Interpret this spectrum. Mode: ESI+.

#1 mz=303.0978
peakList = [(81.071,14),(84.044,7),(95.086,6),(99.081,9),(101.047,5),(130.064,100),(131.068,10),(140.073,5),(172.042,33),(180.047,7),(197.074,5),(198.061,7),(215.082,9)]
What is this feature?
By mass alone: 130.064 C9H8N+, 84.044 C4H6NO+. RT = 137 s

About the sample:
Source: Homo sapiens
MS platform: maXis
Treatment: storage in freezer for 3 months
Material: urine
Title: Urine Storage Study 5.16.22
Keywords: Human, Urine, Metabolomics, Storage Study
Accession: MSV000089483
